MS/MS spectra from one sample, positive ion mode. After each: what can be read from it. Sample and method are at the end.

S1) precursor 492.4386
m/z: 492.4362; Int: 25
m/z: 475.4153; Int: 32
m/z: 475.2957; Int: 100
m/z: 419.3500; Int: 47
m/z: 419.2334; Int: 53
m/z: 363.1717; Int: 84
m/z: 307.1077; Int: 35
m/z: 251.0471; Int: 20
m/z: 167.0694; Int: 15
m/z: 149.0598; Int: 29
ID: Ion formula C31H58NO3+; adduct and structure open. Much of the strong signal is not assigned to this ion. tR 7.0 min.

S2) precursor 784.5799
m/z: 784.5781; Int: 100 C42H84NNaO8P+ precursor
m/z: 782.0596; Int: 1
m/z: 725.5063; Int: 18 C39H75NaO8P+
m/z: 601.5146; Int: 11
m/z: 579.5329; Int: 5
m/z: 455.2522; Int: 1
m/z: 146.9815; Int: 2 C2H5NaO4P+
ID: Best ion formula, uncertain: C42H84NNaO8P+. Class: Glycerophospholipids. Confidence 0.63. tR 7.1 min.

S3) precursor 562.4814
m/z: 562.4822; Int: 32 C35H64NO4+ precursor
m/z: 545.4675; Int: 8
m/z: 527.4433; Int: 87 C35H59O3+
m/z: 517.4579; Int: 100 C34H61O3+
m/z: 471.3781; Int: 4
m/z: 201.0922; Int: 19 C13H13O2+
m/z: 159.0793; Int: 10 C11H11O+
ID: Best ion formula, uncertain: C35H64NO4+. A better scan would help confirm this. Confidence 0.74. tR 7.3 min.
Structure candidates for C35H60O4 [M+NH4]+, most likely first: CC(C)CCCC1(C)C(CCC(C)C)CC2(CCC(C)C)C(=O)C1(C(=O)C(C)C)C(=O)C(CCC(C)C)=C2O (0.11); other (0.89)

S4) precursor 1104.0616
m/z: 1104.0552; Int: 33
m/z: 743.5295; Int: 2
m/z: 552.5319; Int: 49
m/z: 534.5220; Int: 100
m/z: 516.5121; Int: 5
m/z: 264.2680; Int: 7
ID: Best ion formula, uncertain: C70H139N2O6+. Much of the strong signal is not assigned to this ion. tR 7.3 min.

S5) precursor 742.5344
m/z: 742.5325; Int: 100 C39H78NNaO8P+ precursor
m/z: 740.1440; Int: 1
m/z: 699.4887; Int: 12 C37H73NaO8P+
m/z: 619.5215; Int: 1 C37H73NaO3P+
m/z: 601.5136; Int: 10 C37H70NaO4+
m/z: 579.5306; Int: 8
m/z: 429.2351; Int: 1 C20H39NaO6P+
m/z: 164.0080; Int: 4 C2H8NNaO4P+
m/z: 120.9662; Int: 1
ID: A weak lead: PE 34:0, C39H78NO8P, [M+Na]+. Confidence 0.66. tR 7.3 min.

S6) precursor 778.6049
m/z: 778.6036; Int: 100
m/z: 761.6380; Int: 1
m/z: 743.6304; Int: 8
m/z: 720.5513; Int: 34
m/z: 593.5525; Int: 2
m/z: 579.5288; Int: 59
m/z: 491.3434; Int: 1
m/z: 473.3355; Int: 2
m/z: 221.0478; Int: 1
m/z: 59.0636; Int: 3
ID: Best ion formula, uncertain: C44H86NNaO6P+. Another ion of the same compound would help confirm this. Confidence 0.69. tR 7.3 min.

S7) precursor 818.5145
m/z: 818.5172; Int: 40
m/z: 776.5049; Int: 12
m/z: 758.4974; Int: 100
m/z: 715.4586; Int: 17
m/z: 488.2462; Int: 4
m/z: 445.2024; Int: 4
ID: Neutral losses: C2H2O to 776.5049, C2H4O2 to 758.4974. No formula scored well. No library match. tR 7.4 min.

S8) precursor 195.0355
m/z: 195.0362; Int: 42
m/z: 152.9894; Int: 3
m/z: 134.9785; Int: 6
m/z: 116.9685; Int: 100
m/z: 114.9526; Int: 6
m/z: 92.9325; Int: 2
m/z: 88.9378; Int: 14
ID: Likely inorganic or metal-containing ion. Confidence 0.80. tR 7.4 min.

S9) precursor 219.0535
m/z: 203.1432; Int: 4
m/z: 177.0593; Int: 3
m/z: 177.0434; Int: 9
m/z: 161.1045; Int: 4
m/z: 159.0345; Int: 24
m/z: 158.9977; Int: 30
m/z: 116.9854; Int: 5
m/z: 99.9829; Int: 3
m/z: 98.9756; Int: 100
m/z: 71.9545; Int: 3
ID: Likely metal adduct ion. Confidence 0.60. tR 7.4 min.

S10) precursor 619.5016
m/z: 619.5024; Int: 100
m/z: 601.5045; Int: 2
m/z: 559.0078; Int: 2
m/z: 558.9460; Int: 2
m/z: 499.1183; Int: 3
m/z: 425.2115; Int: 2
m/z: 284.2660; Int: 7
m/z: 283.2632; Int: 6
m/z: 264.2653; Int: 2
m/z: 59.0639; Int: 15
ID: Best ion formula, uncertain: C37H67N2O5+. Another ion of the same compound would help confirm this. tR 7.5 min.

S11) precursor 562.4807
m/z: 562.4755; Int: 18
m/z: 545.4556; Int: 12 C35H61O4+
m/z: 517.4606; Int: 100 C34H61O3+
ID: Best ion formula, uncertain: C35H64NO4+. A better scan would help confirm this. Confidence 0.87. tR 7.6 min.

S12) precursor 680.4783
m/z: 680.4786; Int: 12 C42H67NO4P+ precursor
m/z: 663.4513; Int: 100 C42H64O4P+
m/z: 607.3901; Int: 45 C38H56O4P+
m/z: 551.3280; Int: 29 C34H48O4P+
m/z: 495.2651; Int: 22 C30H40O4P+
m/z: 439.2026; Int: 6 C26H32O4P+
ID: Likely Tris(2,4-di-tert-butylphenyl)phosphate, CC(C)(C)c1ccc(OP(=O)(Oc2ccc(C(C)(C)C)cc2C(C)(C)C)Oc2ccc(C(C)(C)C)cc2C(C)(C)C)c(C(C)(C)C)c1 or a close isomer (C42H63O4P, [M+NH4]+). Confidence 0.78. tR 7.7 min.
Structure candidates for C42H63O4P [M+NH4]+, most likely first: Tris(2,4-di-tert-butylphenyl)phosphate, CC(C)(C)c1ccc(OP(=O)(Oc2ccc(C(C)(C)C)cc2C(C)(C)C)Oc2ccc(C(C)(C)C)cc2C(C)(C)C)c(C(C)(C)C)c1 (0.36); tris(3,5-ditert-butylphenyl) phosphate, CC(C)(C)c1cc(OP(=O)(Oc2cc(C(C)(C)C)cc(C(C)(C)C)c2)Oc2cc(C(C)(C)C)cc(C(C)(C)C)c2)cc(C(C)(C)C)c1 (0.04); other (0.60)

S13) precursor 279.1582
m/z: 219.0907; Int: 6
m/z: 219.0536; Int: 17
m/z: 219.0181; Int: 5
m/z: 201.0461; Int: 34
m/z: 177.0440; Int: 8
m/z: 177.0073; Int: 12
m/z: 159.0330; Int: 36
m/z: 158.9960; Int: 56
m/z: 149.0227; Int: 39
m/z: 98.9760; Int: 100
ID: Reads as calcium adduct ion (CaC10H27N2O4+). Confidence 0.73. tR 7.7 min.

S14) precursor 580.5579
m/z: 563.5629; Int: 3
m/z: 562.5533; Int: 100 C37H72NO2+
m/z: 544.5559; Int: 2
m/z: 544.5344; Int: 7
m/z: 292.2993; Int: 7 C20H38N+
m/z: 282.2973; Int: 3
m/z: 282.2787; Int: 6 C18H36NO+
m/z: 264.2696; Int: 48 C18H34N+
m/z: 252.2681; Int: 5 C17H34N+
ID: A weak lead: Cer 37:1;O2, C37H73NO3, [M+H]+. Confidence 0.69. tR 7.8 min.

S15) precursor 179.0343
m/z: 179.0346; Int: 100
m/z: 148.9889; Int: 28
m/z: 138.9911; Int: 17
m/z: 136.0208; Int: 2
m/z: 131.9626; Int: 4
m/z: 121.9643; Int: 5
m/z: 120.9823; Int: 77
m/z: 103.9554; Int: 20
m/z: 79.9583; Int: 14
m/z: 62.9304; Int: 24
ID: Likely inorganic or metal-containing ion. Confidence 0.80. tR 7.9 min.

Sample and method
Method: positive ion mode
Material: lipid standards
Run type: standard
Study: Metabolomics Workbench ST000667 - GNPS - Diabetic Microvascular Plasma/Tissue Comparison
